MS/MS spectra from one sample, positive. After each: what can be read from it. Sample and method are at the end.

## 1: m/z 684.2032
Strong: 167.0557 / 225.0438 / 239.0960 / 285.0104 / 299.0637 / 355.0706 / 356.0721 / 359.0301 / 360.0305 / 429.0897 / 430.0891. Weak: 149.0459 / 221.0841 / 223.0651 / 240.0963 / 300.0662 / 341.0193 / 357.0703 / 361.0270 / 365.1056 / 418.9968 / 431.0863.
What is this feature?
Likely siloxane background ion. This scan alone may not settle the call. Eluted at 12.2 min.

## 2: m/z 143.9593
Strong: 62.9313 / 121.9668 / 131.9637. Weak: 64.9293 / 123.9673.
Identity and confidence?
Likely inorganic or metal-containing ion. Eluted at 12.3 min.

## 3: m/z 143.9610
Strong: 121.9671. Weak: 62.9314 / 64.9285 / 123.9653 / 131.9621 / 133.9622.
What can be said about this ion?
Likely inorganic or metal-containing ion. Eluted at 12.4 min.

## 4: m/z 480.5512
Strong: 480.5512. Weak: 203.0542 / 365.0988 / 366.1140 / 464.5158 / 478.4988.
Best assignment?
Best ion formula, uncertain: C33H70N+. This scan alone may not settle the call. Eluted at 12.8 min.

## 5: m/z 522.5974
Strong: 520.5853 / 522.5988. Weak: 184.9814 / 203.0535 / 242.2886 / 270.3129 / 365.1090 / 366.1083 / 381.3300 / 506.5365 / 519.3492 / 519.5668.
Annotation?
Best ion formula, uncertain: C36H76N+. This scan alone may not settle the call. Eluted at 12.9 min.

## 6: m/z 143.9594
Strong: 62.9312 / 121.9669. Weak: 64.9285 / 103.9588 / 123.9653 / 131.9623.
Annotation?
Likely inorganic or metal-containing ion. Eluted at 12.9 min.

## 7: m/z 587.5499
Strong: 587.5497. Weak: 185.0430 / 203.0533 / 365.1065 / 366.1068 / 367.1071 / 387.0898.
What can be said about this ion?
Ion formula C36H72N2NaO2+; adduct and structure open. Another ion of the same compound would help confirm this. Eluted at 13.1 min.

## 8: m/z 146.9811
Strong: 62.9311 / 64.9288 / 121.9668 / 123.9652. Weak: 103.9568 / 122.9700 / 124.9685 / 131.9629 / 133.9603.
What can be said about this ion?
Likely inorganic or metal-containing ion. Eluted at 13.2 min.

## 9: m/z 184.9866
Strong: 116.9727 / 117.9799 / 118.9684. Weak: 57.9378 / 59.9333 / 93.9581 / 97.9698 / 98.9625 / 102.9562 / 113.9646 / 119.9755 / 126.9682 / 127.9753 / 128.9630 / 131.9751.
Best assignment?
Likely inorganic or metal-containing ion. Eluted at 13.2 min.

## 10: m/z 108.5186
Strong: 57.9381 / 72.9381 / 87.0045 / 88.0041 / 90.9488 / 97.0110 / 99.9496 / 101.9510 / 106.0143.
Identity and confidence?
Likely inorganic or metal-containing ion. This scan alone may not settle the call. Eluted at 13.3 min.

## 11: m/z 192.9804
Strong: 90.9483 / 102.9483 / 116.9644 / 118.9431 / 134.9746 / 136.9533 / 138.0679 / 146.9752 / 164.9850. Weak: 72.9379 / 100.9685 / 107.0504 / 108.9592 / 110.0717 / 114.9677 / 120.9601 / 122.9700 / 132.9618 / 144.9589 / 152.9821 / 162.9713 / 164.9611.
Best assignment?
Likely inorganic or metal-containing ion. Eluted at 13.3 min.

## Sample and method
Source given for the study: food metagenome
Mass spectrometer: maXis
Sample metadata: material: beverage; extract: ethanol-water; method: C18 reverse phase, positive ESI, maXis Impact HD
Dataset: GFOP - Food - Plate1-26;28
